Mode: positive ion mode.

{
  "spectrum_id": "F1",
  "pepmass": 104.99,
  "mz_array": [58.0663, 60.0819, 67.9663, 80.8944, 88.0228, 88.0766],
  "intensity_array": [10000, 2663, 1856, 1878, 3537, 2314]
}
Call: No confident formula. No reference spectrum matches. Eluted at 2461 s.

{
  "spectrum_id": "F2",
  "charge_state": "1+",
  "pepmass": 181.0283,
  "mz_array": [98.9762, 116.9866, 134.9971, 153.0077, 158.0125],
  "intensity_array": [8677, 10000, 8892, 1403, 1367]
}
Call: Probably not a sample metabolite as such: calcium adduct ion, CaC6H9N2O2+. (p = 0.89). Eluted at 2462 s.

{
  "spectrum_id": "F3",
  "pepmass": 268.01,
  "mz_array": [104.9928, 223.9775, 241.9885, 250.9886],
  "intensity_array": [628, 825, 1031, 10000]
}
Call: Likely inorganic or metal-containing ion. (p = 0.80). Eluted at 2469 s.

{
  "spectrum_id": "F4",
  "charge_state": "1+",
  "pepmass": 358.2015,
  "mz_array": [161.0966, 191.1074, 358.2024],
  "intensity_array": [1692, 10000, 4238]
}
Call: No confident formula. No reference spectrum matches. Eluted at 2471 s.

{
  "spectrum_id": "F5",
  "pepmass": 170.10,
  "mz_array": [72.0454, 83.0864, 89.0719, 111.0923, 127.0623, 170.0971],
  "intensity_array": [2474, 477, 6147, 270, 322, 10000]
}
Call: Low-mass fragments fit 83.0864 C6H11+. No confident formula. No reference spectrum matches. Eluted at 2474 s.

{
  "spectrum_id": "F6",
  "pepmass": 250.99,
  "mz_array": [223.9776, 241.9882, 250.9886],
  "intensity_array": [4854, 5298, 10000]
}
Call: Likely inorganic or metal-containing ion. (p = 0.80). Eluted at 2476 s.

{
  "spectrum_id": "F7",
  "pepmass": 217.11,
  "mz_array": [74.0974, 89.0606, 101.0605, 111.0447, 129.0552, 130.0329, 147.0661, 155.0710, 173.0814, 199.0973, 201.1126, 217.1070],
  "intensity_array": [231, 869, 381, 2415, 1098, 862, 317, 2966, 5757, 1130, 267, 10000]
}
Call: No confident formula. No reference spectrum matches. Eluted at 2476 s.

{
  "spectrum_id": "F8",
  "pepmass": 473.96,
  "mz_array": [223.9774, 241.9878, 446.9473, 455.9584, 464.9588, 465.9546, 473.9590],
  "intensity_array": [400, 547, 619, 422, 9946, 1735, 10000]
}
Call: Likely inorganic or metal-containing ion. (p = 0.80). Eluted at 2479 s.

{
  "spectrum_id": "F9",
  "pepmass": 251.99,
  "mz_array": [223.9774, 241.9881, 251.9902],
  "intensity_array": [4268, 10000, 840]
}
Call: Likely inorganic or metal-containing ion. (p = 0.80). Eluted at 2481 s.

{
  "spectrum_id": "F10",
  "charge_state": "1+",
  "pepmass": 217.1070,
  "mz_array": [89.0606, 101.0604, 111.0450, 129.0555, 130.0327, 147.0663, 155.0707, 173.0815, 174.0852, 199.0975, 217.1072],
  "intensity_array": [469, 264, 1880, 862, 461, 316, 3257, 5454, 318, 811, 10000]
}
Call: Low-mass fragments fit 129.0555 C6H9O3+, 111.0450 C6H7O2+, 89.0606 C4H9O2+. No confident formula. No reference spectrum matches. Eluted at 2487 s.

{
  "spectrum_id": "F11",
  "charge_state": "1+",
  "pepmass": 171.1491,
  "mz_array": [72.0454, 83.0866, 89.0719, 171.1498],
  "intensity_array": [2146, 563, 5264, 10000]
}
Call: Low-mass fragments fit 89.0719 C3H9N2O+, 83.0866 C6H11+, 72.0454 C3H6NO+. No confident formula. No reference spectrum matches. Eluted at 2492 s.

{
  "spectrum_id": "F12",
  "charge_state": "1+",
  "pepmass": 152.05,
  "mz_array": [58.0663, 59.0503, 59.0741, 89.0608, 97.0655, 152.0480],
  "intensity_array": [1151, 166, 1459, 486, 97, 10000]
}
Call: Low-mass fragments fit 89.0608 C4H9O2+, 59.0503 C3H7O+. No confident formula. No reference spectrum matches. Eluted at 2494 s.

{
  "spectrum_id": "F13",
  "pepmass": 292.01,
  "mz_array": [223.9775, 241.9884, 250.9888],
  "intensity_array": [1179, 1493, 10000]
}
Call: Likely inorganic or metal-containing ion. (p = 0.80). Eluted at 2495 s.

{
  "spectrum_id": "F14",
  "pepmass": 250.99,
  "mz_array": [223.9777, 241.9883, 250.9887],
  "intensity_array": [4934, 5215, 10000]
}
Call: Likely inorganic or metal-containing ion. (p = 0.80). Eluted at 2497 s.

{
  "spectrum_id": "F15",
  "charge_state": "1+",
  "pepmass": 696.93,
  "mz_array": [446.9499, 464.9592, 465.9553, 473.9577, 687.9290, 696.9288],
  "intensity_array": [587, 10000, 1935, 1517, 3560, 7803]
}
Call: Likely inorganic or metal-containing ion. (p = 0.80). Eluted at 2501 s.

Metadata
Organism: Avena barbata
Mass spectrometer: Q Exactive
Preparation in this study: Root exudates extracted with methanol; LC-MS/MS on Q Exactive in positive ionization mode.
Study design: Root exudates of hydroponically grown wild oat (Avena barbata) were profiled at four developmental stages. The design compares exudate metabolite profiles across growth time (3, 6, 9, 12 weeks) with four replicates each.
Setting: hydroponic culture
Time: 9 weeks
Material: root exudate
Extract: methanol
Method: positive mode, MS/MS, Q Exactive
Data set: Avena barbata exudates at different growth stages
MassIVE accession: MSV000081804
